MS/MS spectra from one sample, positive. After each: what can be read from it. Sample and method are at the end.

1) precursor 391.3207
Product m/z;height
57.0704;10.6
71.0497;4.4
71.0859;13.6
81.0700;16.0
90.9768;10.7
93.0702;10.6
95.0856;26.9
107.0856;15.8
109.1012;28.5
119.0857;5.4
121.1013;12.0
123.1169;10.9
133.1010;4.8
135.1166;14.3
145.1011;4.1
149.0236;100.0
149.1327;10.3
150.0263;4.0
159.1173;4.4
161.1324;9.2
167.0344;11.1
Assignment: Ion formula C25H43O3+; adduct and structure open. It comes off at 403 s.
Peak formulas, by exact mass: 161.1324 = C12H17+ | 159.1173 = C12H15+ | 149.1327 = C11H17+ | 145.1011 = C11H13+ | 135.1166 = C10H15+ | 133.1010 = C10H13+ | 123.1169 = C9H15+ | 121.1013 = C9H13+ | 119.0857 = C9H11+ | 109.1012 = C8H13+ | 107.0856 = C8H11+ | 95.0856 = C7H11+ | 93.0702 = C7H9+ | 81.0700 = C6H9+ | 71.0859 = C5H11+ | 71.0497 = C4H7O+ | 57.0704 = C4H9+

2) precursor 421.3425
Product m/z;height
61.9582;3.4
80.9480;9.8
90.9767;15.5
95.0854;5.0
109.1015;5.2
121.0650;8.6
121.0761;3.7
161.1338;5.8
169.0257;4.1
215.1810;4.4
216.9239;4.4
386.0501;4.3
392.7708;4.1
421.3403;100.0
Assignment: Fragments with one fitting formula: 121.0761 C7H9N2+, 121.0650 C8H9O+, 109.1015 C8H13+, 95.0854 C7H11+. It comes off at 435 s.

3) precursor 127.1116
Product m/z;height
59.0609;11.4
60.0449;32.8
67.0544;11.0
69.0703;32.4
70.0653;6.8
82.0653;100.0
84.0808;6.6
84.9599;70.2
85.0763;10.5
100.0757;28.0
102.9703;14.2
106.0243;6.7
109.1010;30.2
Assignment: Ion formula C8H15O+; adduct and structure open. Much of the strong signal is not assigned to this ion. It comes off at 474 s.
